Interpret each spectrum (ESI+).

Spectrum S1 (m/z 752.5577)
> 30 %:
184.0725 361.2717 146.9815 613.5513 337.2713 573.4838 697.4695 339.2899 [C21H39O3+] 363.2899 [C23H39O3+]
5–30 %:
185.0761
-> Best ion formula, uncertain: C43H79NO7P+. Likely class: Glycerophospholipids. Confidence 0.80. Elutes at 8.5 min.

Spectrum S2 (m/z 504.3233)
> 30 %:
375.1732 [C21H28O4P+]
5–30 %:
376.1711 319.1084 [C17H20O4P+] 263.0436 431.2294 487.2895 320.1064 [C16H19NO4P+] 377.1777 211.9451 273.1399
-> Best ion formula, uncertain: C29H47NO4P+. This ion alone may not settle the call. Confidence 0.71. Elutes at 8.4 min.

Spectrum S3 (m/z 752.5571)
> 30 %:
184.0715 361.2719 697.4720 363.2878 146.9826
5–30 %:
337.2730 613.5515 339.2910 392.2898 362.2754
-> Best ion formula, uncertain: C43H79NO7P+. Elutes at 8.4 min.

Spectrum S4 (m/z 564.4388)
> 30 %:
184.0740 104.1079 [C5H14NO+] 564.4360 [precursor]
5–30 %:
105.1127 562.4214 185.0799 86.0979 503.2905
≤ 5 %:
124.9990 [C2H6O4P+] 125.9988
-> Tentatively the lipid LPC O-22:1 (C30H62NO6P, [M+H]+). Confidence 0.91. Elutes at 8.4 min.

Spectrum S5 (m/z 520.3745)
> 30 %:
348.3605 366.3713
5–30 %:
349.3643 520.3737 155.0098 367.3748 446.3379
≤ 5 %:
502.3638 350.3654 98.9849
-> Composition C27H55NO6P+; not identified further. Elutes at 8.4 min.

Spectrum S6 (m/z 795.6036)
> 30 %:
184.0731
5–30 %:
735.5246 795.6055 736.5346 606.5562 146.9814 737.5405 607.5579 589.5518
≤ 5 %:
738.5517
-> Tentatively the lipid PC O-38:5 (C46H84NO7P, [M+H]+). What was isolated is the M+1 isotope of that ion. Confidence 0.60. Elutes at 8.4 min.

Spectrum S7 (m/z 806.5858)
> 30 %:
184.0727
5–30 %:
361.2706 339.2907 [C21H39O3+] 362.2759 626.5192 749.4996 337.2722 [C21H37O3+] 802.6622 623.4987 146.9825
-> Best ion formula, uncertain: C43H85NO10P+. Likely class: Glycerophospholipids. Confidence 0.83. Elutes at 8.4 min.

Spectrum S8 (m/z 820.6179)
> 30 %:
184.0723 820.6188 [precursor] 761.5405 763.5588
5–30 %:
762.5533 [C45H79O7P+•] 146.9821 759.5355 617.5899 [C41H77O3+] 615.5592 637.5526
-> Best ion formula, uncertain: C48H87NO7P+. Confidence 0.58. Elutes at 8.5 min.

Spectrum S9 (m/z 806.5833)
> 30 %:
184.0726
5–30 %:
337.2739 [C21H37O3+] 361.2777 446.3369 605.5477 [C39H73O4+] 749.5316 [C40H78O10P+ (C3H7N lost)] 747.5022 606.5638 625.5140
≤ 5 %:
264.2719
-> Best ion formula, uncertain: C43H85NO10P+. A better scan would help confirm this. Confidence 0.81. Elutes at 8.4 min.

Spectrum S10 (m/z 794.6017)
> 30 %:
184.0732 735.5280 794.6024 [precursor] 606.5511 605.5479 [C39H73O4+]
5–30 %:
736.5329 146.9816 607.5521 737.5427 792.5875
-> Tentatively the lipid PC O-38:5 (C46H84NO7P, [M+H]+). A better scan would help confirm this. Confidence 0.64. Elutes at 8.5 min.

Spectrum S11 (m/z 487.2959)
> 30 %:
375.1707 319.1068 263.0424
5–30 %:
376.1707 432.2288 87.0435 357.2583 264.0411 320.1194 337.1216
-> Best ion formula, uncertain: C29H44O4P+. A better scan would help confirm this. Elutes at 8.4 min.

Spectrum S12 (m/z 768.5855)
> 30 %:
184.0733
5–30 %:
768.5885 [precursor] 709.5134 [C41H74O7P+ (C3H9N lost)] 710.5162
≤ 5 %:
766.5734 146.9809 711.5235 563.5427 631.5676 707.5030
-> Best ion formula, uncertain: C44H83NO7P+. Likely class: Glycerophospholipids. A better scan would help confirm this. Confidence 0.80. Elutes at 8.5 min.

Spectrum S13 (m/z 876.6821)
> 30 %:
184.0738 876.6804 [precursor]
5–30 %:
874.6660 818.6133 [C48H85NO7P+ (C4H10 lost)] 817.5988 815.5895 146.9809 603.5364 [C39H71O4+] 185.0762 819.6264 [C49H88O7P+ (C3H7N lost)]
-> C52H95NO7P+; most likely C52H94NO7P as [M+H]+. No structure assigned. Likely class: Glycerophospholipids. A better scan would help confirm this. Confidence 0.77. Elutes at 8.5 min.

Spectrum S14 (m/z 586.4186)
> 30 %:
527.3449 [C27H53NaO6P+ (C3H9N lost)]
5–30 %:
528.3470 586.4169 [precursor] 146.9810 [C2H5NaO4P+] 104.1077 [C5H14NO+] 232.0795 529.3569 425.3431 [C29H45O2+] 238.0325 184.0710
-> Likely the lipid LPC O-22:1 (C30H62NO6P, [M+Na]+). Confidence 0.75. Elutes at 8.5 min.

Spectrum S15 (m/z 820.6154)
> 30 %:
184.0728
5–30 %:
820.6205 [precursor] 761.5399 762.5453 [C44H77NO7P+ (C4H10 lost)] 146.9814 763.5495 760.5361 615.5740 [C41H75O3+] 293.2119 [C18H29O3+]
≤ 5 %:
818.6202
-> Best ion formula, uncertain: C48H87NO7P+. Confidence 0.58. Elutes at 8.5 min.

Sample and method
Source: Homo sapiens
Instrument: maXis
Preparation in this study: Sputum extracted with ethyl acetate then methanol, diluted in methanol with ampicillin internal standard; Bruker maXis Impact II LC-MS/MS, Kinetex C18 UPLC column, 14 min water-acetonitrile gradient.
Run details: extract: ethyl acetate and methanol; method: Bruker maXis Impact II, C18 reversed-phase LC-MS/MS; clinical group: cystic fibrosis; material: sputum
Data set: Longitudinal CF Sputum Samples
